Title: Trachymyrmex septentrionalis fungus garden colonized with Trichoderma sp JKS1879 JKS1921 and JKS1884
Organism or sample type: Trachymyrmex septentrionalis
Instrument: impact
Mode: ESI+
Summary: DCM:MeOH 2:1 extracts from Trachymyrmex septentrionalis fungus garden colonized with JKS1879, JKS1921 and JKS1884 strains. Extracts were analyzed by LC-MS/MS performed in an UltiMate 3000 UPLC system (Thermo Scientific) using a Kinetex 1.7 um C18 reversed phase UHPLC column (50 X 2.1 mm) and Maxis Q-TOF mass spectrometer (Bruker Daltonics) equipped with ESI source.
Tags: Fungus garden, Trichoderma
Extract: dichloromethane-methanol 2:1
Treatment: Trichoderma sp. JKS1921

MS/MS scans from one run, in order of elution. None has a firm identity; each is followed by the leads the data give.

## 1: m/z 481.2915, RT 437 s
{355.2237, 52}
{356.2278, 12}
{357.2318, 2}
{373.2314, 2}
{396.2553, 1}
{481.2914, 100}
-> C28H42NaO5+; most likely C28H42O5 as [M+Na]+. No structure assigned. A better scan would help confirm this. Confidence 0.74.
Assigned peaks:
355.2237 C21H32NaO3+
481.2914 C28H42NaO5+ (precursor)
Candidates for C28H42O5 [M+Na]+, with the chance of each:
Chaxine B, CC(C)C(C)C=CC(C)C1CCC2C(=CC(=O)OC3(C)CCC(O)CC3=O)C(=O)CCC21C, p=0.29
other, p=0.71

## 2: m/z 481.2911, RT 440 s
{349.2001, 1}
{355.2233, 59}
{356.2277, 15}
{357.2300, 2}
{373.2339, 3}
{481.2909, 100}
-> Ion formula probably C28H42NaO5+. A better scan would help confirm this.

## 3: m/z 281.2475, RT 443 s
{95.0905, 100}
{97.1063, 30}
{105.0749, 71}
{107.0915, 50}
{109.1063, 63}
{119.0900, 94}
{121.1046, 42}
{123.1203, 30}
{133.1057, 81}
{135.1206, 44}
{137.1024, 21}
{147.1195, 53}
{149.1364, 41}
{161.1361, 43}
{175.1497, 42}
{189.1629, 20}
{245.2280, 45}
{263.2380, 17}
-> The ion is C18H33O2+. A better scan would help confirm this. Some main peaks are unassigned, so the spectrum may be mixed.

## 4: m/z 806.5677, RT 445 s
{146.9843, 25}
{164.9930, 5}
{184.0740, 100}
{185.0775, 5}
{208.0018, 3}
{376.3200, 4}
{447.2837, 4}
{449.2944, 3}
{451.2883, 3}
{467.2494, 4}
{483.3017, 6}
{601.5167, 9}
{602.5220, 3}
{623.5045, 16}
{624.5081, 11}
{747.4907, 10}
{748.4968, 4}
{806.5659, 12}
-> C46H81NO8P+; most likely C46H80NO8P as [M+H]+. No structure assigned. Likely class: Glycerophospholipids. Confidence 0.90.
Assigned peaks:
146.9843 C4H4O4P+
184.0740 C5H15NO4P+
806.5659 C46H81NO8P+ (precursor)

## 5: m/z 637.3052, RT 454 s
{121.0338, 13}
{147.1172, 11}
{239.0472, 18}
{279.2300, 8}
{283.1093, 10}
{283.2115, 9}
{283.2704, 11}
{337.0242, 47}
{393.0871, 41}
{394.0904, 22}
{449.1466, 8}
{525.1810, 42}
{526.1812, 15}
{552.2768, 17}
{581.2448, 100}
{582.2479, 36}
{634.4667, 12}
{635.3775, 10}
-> Ion formula probably C33H51O8P2+. Confidence 0.58.
Assigned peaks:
147.1172 C11H15+
283.1093 C14H20O4P+
393.0871 C15H23O8P2+
525.1810 C25H35O8P2+
581.2448 C29H43O8P2+
Candidates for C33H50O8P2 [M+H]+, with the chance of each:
CC(C)(C)c1ccc(OP2(=O)OCC3(CO2)COP(=O)(Oc2ccc(C(C)(C)C)cc2C(C)(C)C)OC3)c(C(C)(C)C)c1, p=0.47
other, p=0.53

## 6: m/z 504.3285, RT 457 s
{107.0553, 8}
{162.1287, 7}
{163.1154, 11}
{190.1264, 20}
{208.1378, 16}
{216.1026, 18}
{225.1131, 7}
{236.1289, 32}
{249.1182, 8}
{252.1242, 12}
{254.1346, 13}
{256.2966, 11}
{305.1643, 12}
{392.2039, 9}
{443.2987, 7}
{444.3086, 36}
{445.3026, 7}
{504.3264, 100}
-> Neutral losses: C2H4O2 to 444.3086. By mass alone: 162.1287 C11H16N+. Formula: undetermined. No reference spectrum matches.

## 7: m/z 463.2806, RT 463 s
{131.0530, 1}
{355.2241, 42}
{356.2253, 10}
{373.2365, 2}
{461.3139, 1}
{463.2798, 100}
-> Tentative formulas, best first: C25H39N2O6+ (79% of fragment height). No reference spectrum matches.

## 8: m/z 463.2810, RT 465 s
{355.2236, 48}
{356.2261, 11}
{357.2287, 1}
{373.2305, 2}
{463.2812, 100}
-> C28H40NaO4+; most likely C28H40O4 as [M+Na]+. No structure assigned. Confidence 0.76.
Assigned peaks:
355.2236 C21H32NaO3+
463.2812 C28H40NaO4+ (precursor)
Candidates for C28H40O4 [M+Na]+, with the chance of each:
Jiangxienone, CC(C)C(C)C=CC(C)C1CCC2C(=CC(=O)OC3(C)CCC=CC3=O)C(=O)CCC21C, p=0.48
other, p=0.52

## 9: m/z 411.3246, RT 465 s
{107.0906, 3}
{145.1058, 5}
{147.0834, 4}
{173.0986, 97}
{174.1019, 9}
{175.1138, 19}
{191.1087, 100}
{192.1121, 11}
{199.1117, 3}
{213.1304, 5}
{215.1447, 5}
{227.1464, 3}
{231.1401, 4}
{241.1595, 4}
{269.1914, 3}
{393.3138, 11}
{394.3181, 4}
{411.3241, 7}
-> The ion is C28H43O2+. A better scan would help confirm this. Confidence 0.96.
Assigned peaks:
175.1138 C12H15O+
191.1087 C12H15O2+
215.1447 C15H19O+
411.3241 C28H43O2+ (precursor)
Candidates, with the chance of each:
Ergosterol peroxide, CC(C)C(C)C=CC(C)C1CCC2C1(C)CCC1C23C=CC2(CC(O)CCC12C)OO3 as [M+H-H2O]+, p=0.30
(6alpha,22E)-6-Hydroxy-4,7,22-ergostatrien-3-one, CC(C)C(C)C=CC(C)C1CCC2C3=CC(O)C4=CC(=O)CCC4(C)C3CCC21C as [M+H]+, p=0.13
cyathisterone, CC(C)C(C)C=CC(C)C1CCC2C3=CC(=O)C4CC(=O)CCC4(C)C3CCC21C as [M+H]+, p=0.09
other, p=0.48

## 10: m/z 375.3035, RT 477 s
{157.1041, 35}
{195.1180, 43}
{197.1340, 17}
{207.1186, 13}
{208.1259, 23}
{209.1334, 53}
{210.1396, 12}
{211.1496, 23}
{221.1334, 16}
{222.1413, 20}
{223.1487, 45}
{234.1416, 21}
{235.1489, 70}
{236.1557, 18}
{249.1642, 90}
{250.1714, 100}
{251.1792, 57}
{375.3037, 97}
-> Ion formula probably C28H39+. This ion alone may not settle the call. Confidence 0.83.
Assigned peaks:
195.1180 C15H15+
197.1340 C15H17+
207.1186 C16H15+
208.1259 C16H16+•
209.1334 C16H17+
211.1496 C16H19+
221.1334 C17H17+
222.1413 C17H18+•
223.1487 C17H19+
234.1416 C18H18+•
235.1489 C18H19+
236.1557 C18H20+•
249.1642 C19H21+
250.1714 C19H22+•
251.1792 C19H23+
375.3037 C28H39+ (precursor)

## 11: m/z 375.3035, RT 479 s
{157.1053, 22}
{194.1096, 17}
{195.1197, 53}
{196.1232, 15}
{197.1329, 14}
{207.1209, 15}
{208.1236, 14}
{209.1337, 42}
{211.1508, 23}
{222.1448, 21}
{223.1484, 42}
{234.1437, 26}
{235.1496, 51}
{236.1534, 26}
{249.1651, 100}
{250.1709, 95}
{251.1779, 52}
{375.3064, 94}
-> Ion formula probably C28H39+. This ion alone may not settle the call.

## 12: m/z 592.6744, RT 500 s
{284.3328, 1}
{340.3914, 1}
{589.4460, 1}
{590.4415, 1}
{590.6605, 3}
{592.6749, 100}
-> The ion is C41H86N+.

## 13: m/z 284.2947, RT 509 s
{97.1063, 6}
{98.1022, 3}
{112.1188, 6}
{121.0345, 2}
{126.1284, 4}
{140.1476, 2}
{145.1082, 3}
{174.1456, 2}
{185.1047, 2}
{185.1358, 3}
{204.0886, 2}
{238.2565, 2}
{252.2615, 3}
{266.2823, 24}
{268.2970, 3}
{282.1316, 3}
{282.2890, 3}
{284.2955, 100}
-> C18H38NO+; most likely C18H37NO as [M+H]+. No structure assigned.

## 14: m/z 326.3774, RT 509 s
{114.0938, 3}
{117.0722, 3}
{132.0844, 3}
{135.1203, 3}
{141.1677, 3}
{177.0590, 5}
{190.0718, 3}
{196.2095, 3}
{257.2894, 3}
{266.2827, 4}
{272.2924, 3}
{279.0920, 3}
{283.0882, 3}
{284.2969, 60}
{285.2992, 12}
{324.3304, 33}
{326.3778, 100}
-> Ion formula probably C22H48N+. A better scan would help confirm this.

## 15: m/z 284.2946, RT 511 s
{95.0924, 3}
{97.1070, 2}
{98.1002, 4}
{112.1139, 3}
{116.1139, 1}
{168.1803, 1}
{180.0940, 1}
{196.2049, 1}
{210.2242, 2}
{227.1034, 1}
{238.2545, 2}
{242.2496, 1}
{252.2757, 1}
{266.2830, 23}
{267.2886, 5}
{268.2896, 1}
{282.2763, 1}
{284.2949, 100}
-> The ion is C18H38NO+. A better scan would help confirm this.

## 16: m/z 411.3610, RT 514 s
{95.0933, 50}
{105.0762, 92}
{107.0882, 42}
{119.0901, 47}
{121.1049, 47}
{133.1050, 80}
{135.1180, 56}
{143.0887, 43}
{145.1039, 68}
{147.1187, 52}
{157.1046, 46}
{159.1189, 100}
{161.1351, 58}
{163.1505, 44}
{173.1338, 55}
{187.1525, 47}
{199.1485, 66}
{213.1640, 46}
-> Ion formula probably C29H47O+. This ion alone may not settle the call. Some main peaks are unassigned, so the spectrum may be mixed.

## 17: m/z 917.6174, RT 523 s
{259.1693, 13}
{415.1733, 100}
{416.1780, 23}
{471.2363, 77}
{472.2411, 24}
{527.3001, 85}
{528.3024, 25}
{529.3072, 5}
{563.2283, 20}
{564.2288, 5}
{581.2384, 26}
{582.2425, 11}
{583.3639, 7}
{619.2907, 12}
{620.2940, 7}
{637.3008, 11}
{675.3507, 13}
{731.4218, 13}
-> [M+H]+ of C56H84O10; best candidate, uncertain: CC(C)(C)c1cc(CCC(=O)OCC(CO)(COC(=O)CCc2cc(C(C)(C)C)c(O)c(C(C)(C)C)c2)COC(=O)CCc2cc(C(C)(C)C)c(O)c(C(C)(C)C)c2)cc(C(C)(C)C)c1O. A better scan would help confirm this. Confidence 0.65.
Assigned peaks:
259.1693 C17H23O2+
415.1733 C30H23O2+
471.2363 C34H31O2+
527.3001 C31H43O7+
563.2283 C32H35O9+
581.2384 C32H37O10+
583.3639 C35H51O7+
619.2907 C36H43O9+
637.3008 C36H45O10+
731.4218 C44H59O9+
Candidates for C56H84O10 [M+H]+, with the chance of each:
CC(C)(C)c1cc(CCC(=O)OCC(CO)(COC(=O)CCc2cc(C(C)(C)C)c(O)c(C(C)(C)C)c2)COC(=O)CCc2cc(C(C)(C)C)c(O)c(C(C)(C)C)c2)cc(C(C)(C)C)c1O, p=0.65
other, p=0.35

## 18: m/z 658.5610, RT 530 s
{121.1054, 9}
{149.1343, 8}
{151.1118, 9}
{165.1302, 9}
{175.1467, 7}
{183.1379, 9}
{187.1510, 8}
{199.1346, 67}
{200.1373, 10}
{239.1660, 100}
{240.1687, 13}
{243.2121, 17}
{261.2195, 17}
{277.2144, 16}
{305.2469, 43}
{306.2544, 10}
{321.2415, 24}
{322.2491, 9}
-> By mass alone: 149.1343 C11H17+. Formula: undetermined. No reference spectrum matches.

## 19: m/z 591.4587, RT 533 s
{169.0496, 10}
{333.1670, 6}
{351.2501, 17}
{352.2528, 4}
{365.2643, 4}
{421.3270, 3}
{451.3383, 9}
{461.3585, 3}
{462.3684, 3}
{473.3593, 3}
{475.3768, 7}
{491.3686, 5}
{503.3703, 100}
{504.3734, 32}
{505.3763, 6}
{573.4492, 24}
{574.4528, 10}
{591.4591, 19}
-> Neutral losses: H2O to 573.4492. Formula: undetermined. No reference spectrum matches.

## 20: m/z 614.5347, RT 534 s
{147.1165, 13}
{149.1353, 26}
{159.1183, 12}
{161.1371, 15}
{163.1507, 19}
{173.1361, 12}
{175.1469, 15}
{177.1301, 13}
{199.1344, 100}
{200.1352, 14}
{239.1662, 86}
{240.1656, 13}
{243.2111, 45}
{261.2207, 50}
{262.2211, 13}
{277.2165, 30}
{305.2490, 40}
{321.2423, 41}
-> By mass alone: 159.1183 C12H15+. Formula: undetermined. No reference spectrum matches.

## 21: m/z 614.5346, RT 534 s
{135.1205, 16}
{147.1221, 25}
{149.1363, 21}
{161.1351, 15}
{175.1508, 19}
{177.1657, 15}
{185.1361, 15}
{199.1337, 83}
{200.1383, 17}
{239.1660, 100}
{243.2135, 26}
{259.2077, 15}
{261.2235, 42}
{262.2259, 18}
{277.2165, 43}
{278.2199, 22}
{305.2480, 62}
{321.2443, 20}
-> Formula: undetermined. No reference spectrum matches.

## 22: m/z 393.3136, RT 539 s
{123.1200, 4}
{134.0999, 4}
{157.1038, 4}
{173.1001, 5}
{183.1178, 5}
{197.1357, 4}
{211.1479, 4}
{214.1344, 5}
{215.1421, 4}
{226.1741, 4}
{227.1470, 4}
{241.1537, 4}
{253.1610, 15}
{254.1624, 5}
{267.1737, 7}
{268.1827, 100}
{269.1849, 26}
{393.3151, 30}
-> Ion formula probably C28H41O+. A better scan would help confirm this. Confidence 0.84.
Assigned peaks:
183.1178 C14H15+
211.1479 C16H19+
253.1610 C18H21O+
267.1737 C19H23O+
268.1827 C19H24O+•
393.3151 C28H41O+ (precursor)
Candidates, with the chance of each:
Ergosta-4,6,8(14),22-tetraen-3-one, CC(C)C(C)C=CC(C)C1CCC2=C3C=CC4=CC(=O)CCC4(C)C3CCC21C as [M+H]+, p=0.18
Ergosterol peroxide, CC(C)C(C)C=CC(C)C1CCC2C1(C)CCC1C23C=CC2(CC(O)CCC12C)OO3 as [M+H-2H2O]+, p=0.15
other, p=0.67

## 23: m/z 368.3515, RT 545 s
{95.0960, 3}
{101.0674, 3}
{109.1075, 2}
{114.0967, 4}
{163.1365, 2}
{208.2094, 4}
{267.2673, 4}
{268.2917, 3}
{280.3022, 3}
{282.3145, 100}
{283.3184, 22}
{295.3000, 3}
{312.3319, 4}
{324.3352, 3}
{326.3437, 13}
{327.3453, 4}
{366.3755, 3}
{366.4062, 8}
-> The ion is C23H46NO2+. A better scan would help confirm this.

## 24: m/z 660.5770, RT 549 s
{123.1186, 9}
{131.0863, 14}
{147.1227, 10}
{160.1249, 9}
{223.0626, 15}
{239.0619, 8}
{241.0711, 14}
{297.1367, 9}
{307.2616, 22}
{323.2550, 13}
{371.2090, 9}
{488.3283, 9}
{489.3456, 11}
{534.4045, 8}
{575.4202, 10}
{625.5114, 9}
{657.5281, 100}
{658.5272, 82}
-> By mass alone: 131.0863 C10H11+, 123.1186 C9H15+. Formula: undetermined. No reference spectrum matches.

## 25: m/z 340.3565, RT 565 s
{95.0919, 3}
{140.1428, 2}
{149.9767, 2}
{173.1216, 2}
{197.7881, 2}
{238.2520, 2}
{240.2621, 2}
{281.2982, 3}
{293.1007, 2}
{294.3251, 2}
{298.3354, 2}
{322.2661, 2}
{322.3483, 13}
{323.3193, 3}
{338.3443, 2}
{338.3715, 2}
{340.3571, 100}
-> Ion formula probably C22H46NO+.
